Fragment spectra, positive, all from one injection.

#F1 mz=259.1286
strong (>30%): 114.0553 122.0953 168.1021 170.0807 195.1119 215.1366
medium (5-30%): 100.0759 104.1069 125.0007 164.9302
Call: Best ion formula, uncertain: C11H19N2O5+. Elutes at 11.8 min. Collision energy 15.
Fragment ions: 168.1021 C9H14NO2+ | 114.0553 C5H8NO2+ | 104.1069 C5H14NO+ | 100.0759 C5H10NO+

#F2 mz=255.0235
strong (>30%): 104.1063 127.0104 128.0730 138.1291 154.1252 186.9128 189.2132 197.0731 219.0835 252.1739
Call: C5H13NaO8P+; most likely C5H13O8P as [M+Na]+. No structure assigned. Some main peaks are unassigned, so the spectrum may be mixed. Elutes at 11.7 min. Collision energy 15.

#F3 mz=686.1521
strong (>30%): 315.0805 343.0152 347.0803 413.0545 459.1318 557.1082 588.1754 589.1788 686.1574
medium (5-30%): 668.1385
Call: Formula: undetermined. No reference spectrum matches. Elutes at 12.0 min. Collision energy 15.

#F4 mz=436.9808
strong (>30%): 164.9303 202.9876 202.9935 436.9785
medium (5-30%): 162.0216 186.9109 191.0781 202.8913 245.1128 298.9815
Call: Likely inorganic or metal-containing ion. A better scan would help confirm this. Elutes at 11.7 min. Collision energy 15.

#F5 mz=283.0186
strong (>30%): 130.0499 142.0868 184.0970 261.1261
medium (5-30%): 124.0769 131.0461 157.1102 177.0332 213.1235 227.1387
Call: Best ion formula, uncertain: C6H13NaO9P+. A better scan would help confirm this. Some main peaks are unassigned, so the spectrum may be mixed. Elutes at 11.9 min. Collision energy 15.

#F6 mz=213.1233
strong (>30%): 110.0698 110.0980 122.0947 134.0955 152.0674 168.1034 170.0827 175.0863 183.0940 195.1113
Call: Best ion formula, uncertain: C10H17N2O3+. Elutes at 11.9 min. Collision energy 15.

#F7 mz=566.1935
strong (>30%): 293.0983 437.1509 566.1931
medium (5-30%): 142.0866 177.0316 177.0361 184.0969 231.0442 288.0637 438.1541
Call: Tentative formulas, best first: C26H30F2N3O9+ (score 0.16, explains 96%). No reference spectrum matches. Elutes at 12.0 min. Collision energy 15.

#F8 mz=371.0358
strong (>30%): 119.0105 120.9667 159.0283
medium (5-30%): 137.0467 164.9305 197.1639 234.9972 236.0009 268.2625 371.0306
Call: Likely Inosine-5'-monophosphate, O=c1nc[nH]c2c1ncn2C1OC(COP(=O)(O)O)C(O)C1O (C10H13N4O8P, [M+Na]+). Class: Purine nucleotides. Elutes at 11.6 min. Collision energy 15.
Fragment ions: 159.0283 C5H4N4NaO+ | 137.0467 C5H5N4O+ (*n1cnc2c(=O)nc[nH]c21) | 119.0105 C5H4NaO2+
Possible structures for C10H13N4O8P [M+Na]+ (probability): Inosine-5'-monophosphate, O=c1nc[nH]c2c1ncn2C1OC(COP(=O)(O)O)C(O)C1O 0.70 | none of these 0.30

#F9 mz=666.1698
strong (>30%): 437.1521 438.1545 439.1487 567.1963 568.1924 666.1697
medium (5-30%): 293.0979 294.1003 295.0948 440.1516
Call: Formula: undetermined. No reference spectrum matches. Elutes at 12.0 min. Collision energy 15.

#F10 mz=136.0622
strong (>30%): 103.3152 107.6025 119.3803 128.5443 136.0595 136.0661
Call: Best ion formula, uncertain: C5H6N5+. A better scan would help confirm this. Some main peaks are unassigned, so the spectrum may be mixed. Elutes at 11.8 min. Collision energy 15.

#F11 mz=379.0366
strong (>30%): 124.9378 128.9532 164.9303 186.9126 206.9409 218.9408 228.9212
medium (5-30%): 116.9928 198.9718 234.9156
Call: Likely inorganic or metal-containing ion. Elutes at 11.5 min. Collision energy 15.

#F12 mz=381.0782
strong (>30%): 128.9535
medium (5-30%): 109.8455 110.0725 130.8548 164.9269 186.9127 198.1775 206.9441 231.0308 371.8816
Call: Likely inorganic or metal-containing ion. A better scan would help confirm this. Elutes at 11.6 min. Collision energy 15.

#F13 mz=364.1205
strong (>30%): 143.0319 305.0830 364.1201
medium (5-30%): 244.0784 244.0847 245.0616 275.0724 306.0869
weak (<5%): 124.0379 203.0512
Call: Ion formula C12H23NNaO10+; adduct and structure open. A better scan would help confirm this. Elutes at 11.7 min. Collision energy 15.

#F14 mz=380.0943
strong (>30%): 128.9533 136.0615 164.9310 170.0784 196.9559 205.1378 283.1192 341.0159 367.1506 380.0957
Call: Best ion formula, uncertain: C12H23KNO10+. Another ion of the same compound would help confirm this. Some main peaks are unassigned, so the spectrum may be mixed. Elutes at 11.7 min. Collision energy 15.

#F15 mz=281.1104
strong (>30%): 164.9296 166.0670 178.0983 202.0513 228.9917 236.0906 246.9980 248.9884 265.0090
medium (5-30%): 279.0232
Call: Best ion formula, uncertain: C11H18N2NaO5+. Another ion of the same compound would help confirm this. Some main peaks are unassigned, so the spectrum may be mixed. Elutes at 11.9 min. Collision energy 15.

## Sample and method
Acquired on: Waters SYNAPT G2-S
